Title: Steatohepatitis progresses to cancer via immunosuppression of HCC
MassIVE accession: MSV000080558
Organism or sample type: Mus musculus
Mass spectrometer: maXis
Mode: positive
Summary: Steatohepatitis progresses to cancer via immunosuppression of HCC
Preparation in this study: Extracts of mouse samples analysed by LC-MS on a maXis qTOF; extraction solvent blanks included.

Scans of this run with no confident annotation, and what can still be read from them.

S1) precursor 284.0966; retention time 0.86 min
152.0540 | 100%;
182.0793 | 15%;
153.0559 | 10%;
213.0614 | 7% = C7H9N4O4+ (loss of C3H5NO);
284.0999 | 7% = C10H14N5O5+ (precursor);
237.1227 | 6%;
177.0099 | 5%;
135.0299 | 5%;
265.1131 | 5%;
86.0966 | 5%;
133.0486 | 5% = C5H9O4+ (loss of C5H5N5O);
169.0890 | 4%;
84.0737 | 4%;
127.0926 | 4%;
97.0990 | 4%;
185.0174 | 4%;
282.0979 | 4%;
170.0910 | 4%;
204.9708 | 4%;
141.0854 | 3%;
198.0670 | 3%;
155.0674 | 3%
-> Ion C10H14N5O5+, likely [M+H]+ of C10H13N5O5; structure open. This scan alone may not settle the call. Estimated probability 0.72.

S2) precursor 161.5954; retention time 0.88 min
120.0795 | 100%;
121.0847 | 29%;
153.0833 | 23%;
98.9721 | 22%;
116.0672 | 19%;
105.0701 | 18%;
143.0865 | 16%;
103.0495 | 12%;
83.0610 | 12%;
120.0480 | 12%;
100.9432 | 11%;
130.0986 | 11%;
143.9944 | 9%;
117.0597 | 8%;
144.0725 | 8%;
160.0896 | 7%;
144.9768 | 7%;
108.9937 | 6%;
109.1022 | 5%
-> No confident match or formula.

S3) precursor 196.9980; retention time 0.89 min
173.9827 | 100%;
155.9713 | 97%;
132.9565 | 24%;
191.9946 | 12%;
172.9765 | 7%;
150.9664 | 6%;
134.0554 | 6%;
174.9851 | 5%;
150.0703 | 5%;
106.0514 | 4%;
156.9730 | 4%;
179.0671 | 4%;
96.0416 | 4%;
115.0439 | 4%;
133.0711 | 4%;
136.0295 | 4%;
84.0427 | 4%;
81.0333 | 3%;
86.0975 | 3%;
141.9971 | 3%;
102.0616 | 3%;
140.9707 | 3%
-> Reads as inorganic or metal-containing ion. Estimated probability 0.80.

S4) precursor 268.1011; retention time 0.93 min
136.0598 | 100% = C4H10NO4+ (loss of C6H4N4);
137.0440 | 75% = C5H5N4O+ (loss of C5H9NO3);
268.1016 | 54% = C10H14N5O4+ (precursor);
152.0549 | 20% = C5H6N5O+ (loss of C5H8O3);
182.0800 | 7%;
138.0443 | 5%;
165.0515 | 4%;
84.0802 | 4% = C5H10N+ (loss of C5H4N4O4);
153.0601 | 3%;
223.1006 | 3%
-> Likely Adenosine, Nc1ncnc2c1ncn2C1OC(CO)C(O)C1O (C10H13N5O4, [M+H]+). Likely class: Purine nucleosides. Estimated probability 0.77.
Chance of each structure for C10H13N5O4 [M+H]+: Adenosine, Nc1ncnc2c1ncn2C1OC(CO)C(O)C1O 0.77 | something else 0.23

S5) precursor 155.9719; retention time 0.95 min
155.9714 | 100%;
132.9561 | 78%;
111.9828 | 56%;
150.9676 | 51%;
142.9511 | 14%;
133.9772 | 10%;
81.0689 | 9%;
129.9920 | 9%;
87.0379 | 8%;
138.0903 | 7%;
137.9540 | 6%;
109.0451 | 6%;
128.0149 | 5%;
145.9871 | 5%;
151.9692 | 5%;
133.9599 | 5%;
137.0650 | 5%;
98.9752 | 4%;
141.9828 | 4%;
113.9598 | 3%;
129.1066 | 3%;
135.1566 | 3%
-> Reads as inorganic or metal-containing ion. Estimated probability 0.80.

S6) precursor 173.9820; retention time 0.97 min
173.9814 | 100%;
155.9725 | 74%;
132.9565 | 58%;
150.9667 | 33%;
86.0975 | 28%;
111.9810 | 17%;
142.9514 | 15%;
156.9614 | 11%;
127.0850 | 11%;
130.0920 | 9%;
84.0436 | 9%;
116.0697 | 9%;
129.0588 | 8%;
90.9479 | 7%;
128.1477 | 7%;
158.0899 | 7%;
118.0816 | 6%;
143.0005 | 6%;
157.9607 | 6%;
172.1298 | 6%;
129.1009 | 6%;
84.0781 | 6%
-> Precursor loses H2O to 155.9725.

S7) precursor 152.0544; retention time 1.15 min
152.0543 | 100% = C4H10NO5+ (precursor);
135.0277 | 18% = C4H7O5+ (loss of NH3);
132.9579 | 4%;
123.0458 | 3%;
124.9717 | 3%;
130.0153 | 1%
-> Best ion formula, uncertain: C4H10NO5+. Estimated probability 0.72.

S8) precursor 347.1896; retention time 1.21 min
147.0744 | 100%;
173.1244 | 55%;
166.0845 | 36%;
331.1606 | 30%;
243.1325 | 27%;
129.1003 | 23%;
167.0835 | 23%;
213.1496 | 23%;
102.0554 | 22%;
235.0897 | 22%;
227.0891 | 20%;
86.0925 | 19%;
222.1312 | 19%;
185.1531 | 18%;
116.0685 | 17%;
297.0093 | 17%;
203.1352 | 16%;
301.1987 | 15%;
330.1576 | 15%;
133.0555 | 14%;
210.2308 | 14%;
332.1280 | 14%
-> Best ion formula, uncertain: C14H27N4O6+. This scan alone may not settle the call.

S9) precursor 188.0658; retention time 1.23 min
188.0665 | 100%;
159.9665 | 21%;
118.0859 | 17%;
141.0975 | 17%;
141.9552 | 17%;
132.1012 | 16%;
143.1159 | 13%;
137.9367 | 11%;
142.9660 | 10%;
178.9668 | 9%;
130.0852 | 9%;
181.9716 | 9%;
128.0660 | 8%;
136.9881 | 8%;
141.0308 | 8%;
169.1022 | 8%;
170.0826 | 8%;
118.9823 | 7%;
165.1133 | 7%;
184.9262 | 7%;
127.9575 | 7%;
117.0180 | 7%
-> Best ion formula, uncertain: C6H10N3O4+. This scan alone may not settle the call.

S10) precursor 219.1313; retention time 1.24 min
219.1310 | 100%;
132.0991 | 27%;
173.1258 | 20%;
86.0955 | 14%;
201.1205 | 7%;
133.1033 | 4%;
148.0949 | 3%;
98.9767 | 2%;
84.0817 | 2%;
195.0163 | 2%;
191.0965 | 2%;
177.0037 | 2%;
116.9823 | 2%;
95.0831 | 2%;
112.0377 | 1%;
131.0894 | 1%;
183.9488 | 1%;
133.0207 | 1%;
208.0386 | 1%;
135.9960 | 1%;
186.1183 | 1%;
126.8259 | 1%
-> Precursor loses H2O to 201.1205, CH2O2 to 173.1258. By mass alone: 148.0949 C6H14NO3+, 86.0955 C5H12N+. Often a marker: 86.0955 (leucine or isoleucine immonium); isomers are possible.

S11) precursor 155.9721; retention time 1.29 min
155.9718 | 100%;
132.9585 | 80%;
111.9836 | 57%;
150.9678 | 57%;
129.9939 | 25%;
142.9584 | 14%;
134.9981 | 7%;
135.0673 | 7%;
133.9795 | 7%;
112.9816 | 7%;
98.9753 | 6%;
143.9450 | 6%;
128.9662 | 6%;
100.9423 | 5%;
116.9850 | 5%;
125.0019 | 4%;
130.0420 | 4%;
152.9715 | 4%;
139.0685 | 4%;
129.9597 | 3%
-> Reads as inorganic or metal-containing ion. Estimated probability 0.80.

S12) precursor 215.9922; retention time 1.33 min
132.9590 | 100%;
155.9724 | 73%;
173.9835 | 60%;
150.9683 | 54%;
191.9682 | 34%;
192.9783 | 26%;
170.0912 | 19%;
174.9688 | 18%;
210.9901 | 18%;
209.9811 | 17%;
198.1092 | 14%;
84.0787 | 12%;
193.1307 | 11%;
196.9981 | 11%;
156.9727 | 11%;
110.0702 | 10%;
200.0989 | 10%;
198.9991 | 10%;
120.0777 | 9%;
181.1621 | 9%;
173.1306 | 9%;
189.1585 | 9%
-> Precursor loses C2H4O2 to 155.9724.

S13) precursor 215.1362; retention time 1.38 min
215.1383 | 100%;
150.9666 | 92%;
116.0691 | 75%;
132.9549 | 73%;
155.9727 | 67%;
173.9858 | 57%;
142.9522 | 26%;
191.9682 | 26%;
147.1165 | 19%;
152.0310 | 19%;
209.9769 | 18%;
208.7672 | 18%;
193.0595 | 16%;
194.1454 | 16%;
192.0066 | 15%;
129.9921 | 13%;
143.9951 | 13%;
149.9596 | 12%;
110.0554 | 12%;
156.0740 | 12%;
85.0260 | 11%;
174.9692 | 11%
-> By mass alone: 116.0691 C5H10NO2+.

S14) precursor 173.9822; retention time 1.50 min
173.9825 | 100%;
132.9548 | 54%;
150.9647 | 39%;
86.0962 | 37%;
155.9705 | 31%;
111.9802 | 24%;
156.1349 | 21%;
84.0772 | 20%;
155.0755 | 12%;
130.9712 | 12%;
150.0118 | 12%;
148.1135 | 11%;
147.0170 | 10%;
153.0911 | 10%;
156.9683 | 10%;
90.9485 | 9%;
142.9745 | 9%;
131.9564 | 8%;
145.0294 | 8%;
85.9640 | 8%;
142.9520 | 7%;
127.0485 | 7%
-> Precursor loses H2O to 155.9705.

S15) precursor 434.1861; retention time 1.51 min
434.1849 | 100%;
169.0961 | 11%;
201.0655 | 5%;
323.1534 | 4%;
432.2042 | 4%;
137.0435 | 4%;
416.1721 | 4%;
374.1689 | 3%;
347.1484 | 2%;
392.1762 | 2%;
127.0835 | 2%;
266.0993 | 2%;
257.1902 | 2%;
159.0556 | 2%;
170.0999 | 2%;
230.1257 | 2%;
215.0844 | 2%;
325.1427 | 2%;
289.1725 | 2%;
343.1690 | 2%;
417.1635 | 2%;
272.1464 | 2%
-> Precursor loses H2O to 416.1721, C2H2O to 392.1762.
